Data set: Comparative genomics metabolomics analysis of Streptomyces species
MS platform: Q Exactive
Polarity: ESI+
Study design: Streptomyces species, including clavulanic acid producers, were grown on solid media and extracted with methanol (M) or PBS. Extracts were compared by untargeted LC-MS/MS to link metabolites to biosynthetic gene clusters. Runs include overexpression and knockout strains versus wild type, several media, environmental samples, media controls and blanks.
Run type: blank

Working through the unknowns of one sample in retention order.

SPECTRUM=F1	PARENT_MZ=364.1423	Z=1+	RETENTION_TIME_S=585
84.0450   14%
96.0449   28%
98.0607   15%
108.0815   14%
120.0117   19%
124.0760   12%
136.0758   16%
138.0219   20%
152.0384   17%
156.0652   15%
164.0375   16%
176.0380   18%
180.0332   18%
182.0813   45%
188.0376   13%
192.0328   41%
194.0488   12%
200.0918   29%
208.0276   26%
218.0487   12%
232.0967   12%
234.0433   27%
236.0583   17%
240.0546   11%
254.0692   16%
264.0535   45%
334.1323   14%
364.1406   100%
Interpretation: Neutral losses: CH2O to 334.1323. By mass alone: 136.0758 C8H10NO+, 124.0760 C7H10NO+, 108.0815 C7H10N+, 98.0607 C5H8NO+, 96.0449 C5H6NO+, 84.0450 C4H6NO+. Commonly read as 136.0758 (tyrosine immonium), 84.0450 (glutamate or glutamine fragment), though other structures fit. Candidate ion formulas, none certain: C15H26NO7S+ 0.47.

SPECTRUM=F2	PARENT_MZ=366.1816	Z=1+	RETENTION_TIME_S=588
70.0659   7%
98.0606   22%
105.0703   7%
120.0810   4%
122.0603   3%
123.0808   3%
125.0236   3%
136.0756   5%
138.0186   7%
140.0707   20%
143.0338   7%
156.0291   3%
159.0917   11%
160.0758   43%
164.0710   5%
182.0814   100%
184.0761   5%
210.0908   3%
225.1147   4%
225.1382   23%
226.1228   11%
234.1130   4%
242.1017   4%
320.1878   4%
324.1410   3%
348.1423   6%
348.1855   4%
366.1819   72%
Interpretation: Candidate ion formulas, none certain: C21H24N3O3+ 0.88. Top candidate: [M+H]+ of C21H23N3O3. Under C21H24N3O3+: fragments: 226.1228 C15H16NO+, 184.0761 C12H10NO+, 182.0814 C9H12NO3+, 164.0710 C9H10NO2+, 160.0758 C10H10NO+, 159.0917 C10H11N2+, 140.0707 C7H10NO2+, 138.0186 C6H4NO3+, 136.0756 C8H10NO+, 105.0703 C8H9+, 98.0606 C5H8NO+, 70.0659 C4H8N+.

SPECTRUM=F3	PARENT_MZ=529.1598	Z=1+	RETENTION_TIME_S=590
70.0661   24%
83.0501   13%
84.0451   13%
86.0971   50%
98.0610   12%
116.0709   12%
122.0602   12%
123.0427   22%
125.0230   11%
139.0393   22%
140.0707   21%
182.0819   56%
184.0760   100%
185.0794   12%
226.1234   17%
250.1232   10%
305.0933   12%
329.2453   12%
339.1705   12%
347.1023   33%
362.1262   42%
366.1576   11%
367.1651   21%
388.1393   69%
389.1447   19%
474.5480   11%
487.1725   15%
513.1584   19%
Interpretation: By mass alone: 140.0707 C7H10NO2+, 139.0393 C7H7O3+, 122.0602 C7H8NO+, 116.0709 C5H10NO2+, 86.0971 C5H12N+, 84.0451 C4H6NO+.

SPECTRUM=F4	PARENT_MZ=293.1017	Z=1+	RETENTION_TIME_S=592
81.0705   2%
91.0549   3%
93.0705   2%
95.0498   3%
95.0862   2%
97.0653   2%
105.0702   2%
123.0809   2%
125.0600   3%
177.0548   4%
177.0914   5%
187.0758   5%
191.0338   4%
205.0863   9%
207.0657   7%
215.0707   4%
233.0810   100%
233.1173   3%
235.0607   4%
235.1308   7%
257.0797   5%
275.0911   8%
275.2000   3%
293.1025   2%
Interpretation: [M+H]+ of C15H16O6; a weak lead is LL-Z1640-6, COc1cc(O)c2c(=O)oc(CC(O)CC(C)=O)cc2c1 or something close to it.
Possible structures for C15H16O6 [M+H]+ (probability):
LL-Z1640-6, COc1cc(O)c2c(=O)oc(CC(O)CC(C)=O)cc2c1 (17%)
Lunatinin C/D, CC(=O)CC(O)Cc1cc2cc(O)c(C)c(O)c2c(=O)o1 (10%)
other (73%)
Annotated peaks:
m/z 177.0914 C11H13O2+
m/z 187.0758 C12H11O2+
m/z 205.0863 C12H13O3+ (C3H4O3 lost)
m/z 207.0657 C11H11O4+ (C4H6O2 lost)
m/z 215.0707 C13H11O3+ (C2H6O3 lost)
m/z 233.0810 C13H13O4+ (C2H4O2 lost)
m/z 235.0607 C12H11O5+ (C3H6O lost)
m/z 293.1025 C15H17O6+ precursor

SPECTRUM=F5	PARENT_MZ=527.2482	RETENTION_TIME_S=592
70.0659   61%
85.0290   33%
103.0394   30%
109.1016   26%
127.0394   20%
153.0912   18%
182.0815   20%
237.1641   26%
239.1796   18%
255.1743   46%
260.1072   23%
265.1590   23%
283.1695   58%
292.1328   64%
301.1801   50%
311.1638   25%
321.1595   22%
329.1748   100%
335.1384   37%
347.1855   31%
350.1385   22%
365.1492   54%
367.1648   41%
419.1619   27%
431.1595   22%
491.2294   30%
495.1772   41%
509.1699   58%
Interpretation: Neutral losses: 2 H2O to 491.2294, C6H12O6 to 347.1855. By mass alone: 127.0394 C6H7O3+, 109.1016 C8H13+, 103.0394 C4H7O3+, 85.0290 C4H5O2+, 70.0659 C4H8N+. Commonly read as 70.0659 (proline immonium), though other structures fit.

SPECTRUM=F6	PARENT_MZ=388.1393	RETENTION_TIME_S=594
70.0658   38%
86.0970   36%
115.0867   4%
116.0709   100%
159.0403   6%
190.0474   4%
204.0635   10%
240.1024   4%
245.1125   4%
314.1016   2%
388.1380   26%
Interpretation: Tentative composition C20H22NO7+.
Annotated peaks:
m/z 70.0658 C4H8N+
m/z 86.0970 C5H12N+
m/z 116.0709 C5H10NO2+
m/z 240.1024 C15H14NO2+
m/z 388.1380 C20H22NO7+ precursor

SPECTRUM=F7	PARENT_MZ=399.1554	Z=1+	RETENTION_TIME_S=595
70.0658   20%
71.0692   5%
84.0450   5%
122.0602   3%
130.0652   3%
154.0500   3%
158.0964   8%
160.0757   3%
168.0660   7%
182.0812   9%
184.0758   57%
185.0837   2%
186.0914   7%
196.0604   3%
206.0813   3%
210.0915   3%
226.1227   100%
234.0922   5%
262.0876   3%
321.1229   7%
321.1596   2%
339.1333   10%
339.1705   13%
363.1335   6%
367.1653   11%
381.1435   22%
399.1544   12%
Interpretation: Candidate ion formulas, none certain: C21H23N2O6+ 0.88. Top candidate: [M+H]+ of C21H22N2O6. Under C21H23N2O6+: main product ions: 234.0922 C16H12NO+, 226.1227 C15H16NO+, 186.0914 C12H12NO+, 184.0758 C12H10NO+, 182.0812 C9H12NO3+, 168.0660 C8H10NO3+, 158.0964 C11H12N+, 84.0450 C4H6NO+, 70.0658 C4H8N+.

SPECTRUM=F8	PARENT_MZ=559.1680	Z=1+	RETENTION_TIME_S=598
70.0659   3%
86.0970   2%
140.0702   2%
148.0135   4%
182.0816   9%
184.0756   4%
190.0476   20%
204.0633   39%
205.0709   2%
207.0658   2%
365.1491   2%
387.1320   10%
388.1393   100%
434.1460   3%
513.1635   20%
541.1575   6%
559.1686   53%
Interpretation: Neutral losses: CH2O2 to 513.1635. Candidate ion formulas, none certain: C28H28N2NaO9+ 0.51; C25H27N4O11+ 0.15. Top candidate: [M+Na]+ of C28H28N2O9. Under C28H28N2NaO9+: peaks explained: 513.1635 C27H26N2NaO7+, 387.1320 C21H20N2NaO4+, 204.0633 C9H11NNaO3+, 190.0476 C8H9NNaO3+, 184.0756 C12H10NO+, 182.0816 C9H12NO3+.

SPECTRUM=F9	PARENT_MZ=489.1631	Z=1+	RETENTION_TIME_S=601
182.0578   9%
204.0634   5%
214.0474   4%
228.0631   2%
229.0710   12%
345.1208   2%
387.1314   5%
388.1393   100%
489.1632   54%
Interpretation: C25H26N2NaO7+; most likely C25H26N2O7 as [M+Na]+. No structure assigned.
Annotated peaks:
m/z 182.0578 C10H9NNaO+
m/z 204.0634 C9H11NNaO3+
m/z 214.0474 C10H9NNaO3+
m/z 229.0710 C10H13O6+
m/z 387.1314 C21H20N2NaO4+
m/z 489.1632 C25H26N2NaO7+ precursor

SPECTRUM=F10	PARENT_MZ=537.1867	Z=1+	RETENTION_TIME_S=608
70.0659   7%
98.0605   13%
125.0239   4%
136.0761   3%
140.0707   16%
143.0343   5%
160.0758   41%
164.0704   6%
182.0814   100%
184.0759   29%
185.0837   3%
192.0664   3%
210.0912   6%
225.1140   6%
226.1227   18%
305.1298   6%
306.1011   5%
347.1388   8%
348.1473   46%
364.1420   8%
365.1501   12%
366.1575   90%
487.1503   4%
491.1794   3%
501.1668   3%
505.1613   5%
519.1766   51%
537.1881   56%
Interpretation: Neutral losses: H2O to 519.1766. Candidate ion formulas, none certain: C28H29N2O9+ 0.86. Top candidate: [M+H]+ of C28H28N2O9. Under C28H29N2O9+: assigned ions: 519.1766 C28H27N2O8+, 505.1613 C27H25N2O8+, 487.1503 C27H23N2O7+, 365.1501 C21H21N2O4+, 347.1388 C21H19N2O3+, 305.1298 C19H17N2O2+, 226.1227 C15H16NO+, 210.0912 C14H12NO+, 184.0759 C12H10NO+, 182.0814 C9H12NO3+, 164.0704 C9H10NO2+, 160.0758 C10H10NO+, 143.0343 C6H7O4+, 140.0707 C7H10NO2+, 98.0605 C5H8NO+, 70.0659 C4H8N+.

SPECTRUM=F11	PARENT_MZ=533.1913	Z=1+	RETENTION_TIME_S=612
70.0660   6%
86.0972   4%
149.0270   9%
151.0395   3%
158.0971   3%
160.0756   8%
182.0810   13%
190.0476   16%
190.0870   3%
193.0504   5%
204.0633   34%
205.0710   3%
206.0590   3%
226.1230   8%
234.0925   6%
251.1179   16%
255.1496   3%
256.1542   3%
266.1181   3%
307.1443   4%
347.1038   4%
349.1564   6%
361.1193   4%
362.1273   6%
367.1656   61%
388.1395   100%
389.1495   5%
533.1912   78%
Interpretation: Tentative composition C29H29N2O8+.
Annotated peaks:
m/z 70.0660 C4H8N+
m/z 160.0756 C10H10NO+
m/z 182.0810 C9H12NO3+
m/z 193.0504 C10H9O4+
m/z 226.1230 C15H16NO+
m/z 234.0925 C16H12NO+
m/z 251.1179 C16H15N2O+
m/z 347.1038 C20H15N2O4+
m/z 349.1564 C21H21N2O3+
m/z 367.1656 C21H23N2O4+
m/z 388.1395 C20H22NO7+
m/z 389.1495 C23H21N2O4+
m/z 533.1912 C29H29N2O8+ precursor

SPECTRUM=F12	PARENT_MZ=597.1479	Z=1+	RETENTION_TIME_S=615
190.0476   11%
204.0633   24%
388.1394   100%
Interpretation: Tentative composition C26H29O16+. Another ion of the same compound would help confirm this.

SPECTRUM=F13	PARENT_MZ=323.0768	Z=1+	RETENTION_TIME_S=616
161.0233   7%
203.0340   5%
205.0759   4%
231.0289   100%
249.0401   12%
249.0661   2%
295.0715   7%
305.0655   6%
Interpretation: Tentative composition C15H15O8+.
Annotated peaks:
m/z 161.0233 C9H5O3+
m/z 203.0340 C11H7O4+
m/z 231.0289 C12H7O5+ (C3H8O3 lost)
m/z 249.0401 C12H9O6+ (C3H6O2 lost)
m/z 305.0655 C15H13O7+ (H2O lost)

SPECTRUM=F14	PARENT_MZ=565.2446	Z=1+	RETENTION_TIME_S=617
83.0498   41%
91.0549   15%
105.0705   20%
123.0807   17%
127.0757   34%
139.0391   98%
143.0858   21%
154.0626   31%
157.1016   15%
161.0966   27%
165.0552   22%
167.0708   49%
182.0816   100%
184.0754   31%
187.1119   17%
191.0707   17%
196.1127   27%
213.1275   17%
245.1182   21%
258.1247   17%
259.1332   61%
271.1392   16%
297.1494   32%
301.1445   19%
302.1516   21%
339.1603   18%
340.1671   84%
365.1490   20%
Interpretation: By mass alone: 157.1016 C12H13+, 143.0858 C11H11+, 139.0391 C7H7O3+, 127.0757 C7H11O2+, 123.0807 C8H11O+, 105.0705 C8H9+, 91.0549 C7H7+, 83.0498 C5H7O+. Commonly read as 91.0549 (benzyl or tropylium), though other structures fit. Candidate ion formulas, none certain: C33H33N4O5+ 0.11.

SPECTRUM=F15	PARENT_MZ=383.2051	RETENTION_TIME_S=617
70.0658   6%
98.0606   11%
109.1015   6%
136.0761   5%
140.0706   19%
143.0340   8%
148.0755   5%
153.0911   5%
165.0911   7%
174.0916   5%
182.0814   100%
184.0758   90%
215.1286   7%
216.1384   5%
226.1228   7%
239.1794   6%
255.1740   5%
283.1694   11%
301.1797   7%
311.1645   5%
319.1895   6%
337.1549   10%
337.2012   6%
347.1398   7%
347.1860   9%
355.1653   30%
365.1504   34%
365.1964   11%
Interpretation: Neutral losses: H2O to 365.1964. By mass alone: 109.1015 C8H13+, 98.0606 C5H8NO+, 70.0658 C4H8N+.
